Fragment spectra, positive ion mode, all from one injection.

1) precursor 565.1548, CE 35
DOMINANT (50-100%)	271.0971 [C16H15O4+]
INTERMEDIATE (10-50%)	433.1107
MINOR (0-10%)	403.2103
Assignment: Best ion formula, uncertain: C26H29O14+. This scan alone may not settle the call. Eluted at 2769 s.
Chance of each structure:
21% Apiin, O=c1cc(-c2ccc(O)cc2)oc2cc(OC3OC(CO)C(O)C(O)C3OC3OCC(O)(CO)C3O)cc(O)c12 as [M+H]+
4% Pelargonidin 3-lathyroside, OCC1OC(Oc2cc3c(O)cc(O)cc3[o+]c2-c2ccc(O)cc2)C(OC2OCC(O)C(O)C2O)C(O)C1O as [M]+
75% something else

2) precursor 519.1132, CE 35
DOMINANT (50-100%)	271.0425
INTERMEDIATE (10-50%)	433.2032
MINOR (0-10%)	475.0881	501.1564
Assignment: Best ion formula, uncertain: C24H23O13+. This scan alone may not settle the call. The spectrum may be mixed. Eluted at 2874 s.

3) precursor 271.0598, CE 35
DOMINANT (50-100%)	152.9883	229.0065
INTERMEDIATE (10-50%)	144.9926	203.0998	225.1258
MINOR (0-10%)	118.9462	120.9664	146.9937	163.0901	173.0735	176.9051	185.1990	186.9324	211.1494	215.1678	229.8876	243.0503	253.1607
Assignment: Best ion formula, uncertain: C15H11O5+. This scan alone may not settle the call. Much of the strong signal is not assigned to this ion. Eluted at 2867 s.

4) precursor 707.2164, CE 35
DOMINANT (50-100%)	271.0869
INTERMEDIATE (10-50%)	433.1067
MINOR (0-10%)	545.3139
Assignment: Best ion formula, uncertain: C33H39O17+. This scan alone may not settle the call. Much of the strong signal is not assigned to this ion. Eluted at 3019 s.

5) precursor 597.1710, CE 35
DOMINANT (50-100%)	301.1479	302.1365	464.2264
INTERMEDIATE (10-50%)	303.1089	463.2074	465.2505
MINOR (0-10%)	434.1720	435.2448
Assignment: Best ion formula, uncertain: C27H31O15+. The selected precursor is its M+2 isotope peak. Eluted at 2773 s.

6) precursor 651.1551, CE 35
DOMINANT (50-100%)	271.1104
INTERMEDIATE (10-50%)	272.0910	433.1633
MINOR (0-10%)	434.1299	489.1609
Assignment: Best ion formula, uncertain: C29H31O17+. This scan alone may not settle the call. Eluted at 2810 s.

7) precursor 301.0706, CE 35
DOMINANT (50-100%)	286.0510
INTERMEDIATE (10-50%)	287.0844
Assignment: Best ion formula, uncertain: C16H13O6+. Much of the strong signal is not assigned to this ion. Eluted at 2799 s.

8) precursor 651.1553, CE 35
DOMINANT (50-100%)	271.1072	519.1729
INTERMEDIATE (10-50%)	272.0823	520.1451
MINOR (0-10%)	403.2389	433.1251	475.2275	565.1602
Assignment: Composition C29H31O17+; not identified further. This scan alone may not settle the call. Much of the strong signal is not assigned to this ion. Eluted at 2919 s.

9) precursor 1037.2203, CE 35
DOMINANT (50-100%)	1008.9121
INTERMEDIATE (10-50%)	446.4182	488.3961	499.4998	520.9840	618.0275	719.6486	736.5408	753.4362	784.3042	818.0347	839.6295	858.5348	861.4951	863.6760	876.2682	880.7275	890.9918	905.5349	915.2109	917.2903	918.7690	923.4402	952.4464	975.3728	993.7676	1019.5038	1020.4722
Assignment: Best ion formula, uncertain: C48H45O26+. This ion alone may not settle the call. Much of the strong signal is not assigned to this ion. Eluted at 3007 s.

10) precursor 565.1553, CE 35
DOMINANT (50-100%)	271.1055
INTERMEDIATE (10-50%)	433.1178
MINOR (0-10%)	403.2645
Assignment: Best ion formula, uncertain: C26H29O14+. This scan alone may not settle the call. Much of the strong signal is not assigned to this ion. Eluted at 2795 s.

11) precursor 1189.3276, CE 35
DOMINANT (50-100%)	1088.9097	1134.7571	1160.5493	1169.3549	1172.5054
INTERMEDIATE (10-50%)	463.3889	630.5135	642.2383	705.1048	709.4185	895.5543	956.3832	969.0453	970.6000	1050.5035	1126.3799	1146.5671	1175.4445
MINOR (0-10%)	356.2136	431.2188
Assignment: Best ion formula, uncertain: C54H61O30+. This scan alone may not settle the call. Much of the strong signal is not assigned to this ion. Eluted at 2792 s.

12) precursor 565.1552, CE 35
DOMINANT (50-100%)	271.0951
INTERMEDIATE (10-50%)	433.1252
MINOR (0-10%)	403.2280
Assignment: Best ion formula, uncertain: C26H29O14+. This scan alone may not settle the call. Eluted at 2826 s.

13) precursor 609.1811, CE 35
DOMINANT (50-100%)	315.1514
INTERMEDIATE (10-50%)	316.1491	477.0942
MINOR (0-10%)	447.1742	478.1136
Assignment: Best ion formula, uncertain: C28H33O15+. This scan alone may not settle the call. Much of the strong signal is not assigned to this ion. Eluted at 2994 s.

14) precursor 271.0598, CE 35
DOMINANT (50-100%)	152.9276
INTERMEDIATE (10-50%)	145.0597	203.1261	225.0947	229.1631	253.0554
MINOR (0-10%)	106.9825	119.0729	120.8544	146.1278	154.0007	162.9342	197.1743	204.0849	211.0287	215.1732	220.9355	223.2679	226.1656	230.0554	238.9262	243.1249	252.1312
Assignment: Best ion formula, uncertain: C15H11O5+. Possibly formed in the source. Much of the strong signal is not assigned to this ion. Eluted at 3007 s.

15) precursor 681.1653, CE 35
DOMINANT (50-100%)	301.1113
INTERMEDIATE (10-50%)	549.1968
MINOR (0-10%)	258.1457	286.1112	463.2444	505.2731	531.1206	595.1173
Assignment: Best ion formula, uncertain: C30H33O18+. This scan alone may not settle the call. Eluted at 2926 s.

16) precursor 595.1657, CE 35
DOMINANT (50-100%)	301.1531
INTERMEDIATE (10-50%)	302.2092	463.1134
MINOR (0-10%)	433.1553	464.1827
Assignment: Composition C27H31O15+; not identified further. This scan alone may not settle the call. Much of the strong signal is not assigned to this ion. Eluted at 2791 s.

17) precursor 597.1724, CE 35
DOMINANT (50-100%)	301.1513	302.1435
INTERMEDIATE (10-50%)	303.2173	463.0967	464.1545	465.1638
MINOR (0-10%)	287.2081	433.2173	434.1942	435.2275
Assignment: Best ion formula, uncertain: C27H31O15+. The selected precursor is its M+2 isotope peak. Eluted at 2803 s.

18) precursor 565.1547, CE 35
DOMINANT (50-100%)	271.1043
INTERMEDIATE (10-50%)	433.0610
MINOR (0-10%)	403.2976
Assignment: Best ion formula, uncertain: C26H29O14+. This scan alone may not settle the call. Eluted at 2820 s.

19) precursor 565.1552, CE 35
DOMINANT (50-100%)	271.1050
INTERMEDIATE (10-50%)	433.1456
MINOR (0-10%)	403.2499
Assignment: Best ion formula, uncertain: C26H29O14+. This scan alone may not settle the call. Eluted at 2798 s.

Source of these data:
Listed for the study as a whole: Petroselinum crispum, blank sample
Acquired on: LTQ-FT (Thermo Fisher Scientific)
Run details: treatment: cultivation shelf grown; organism: Petroselinum crispum; cultivar: Paramount; tissue: root
Dataset: LC-MS analysis of parsley
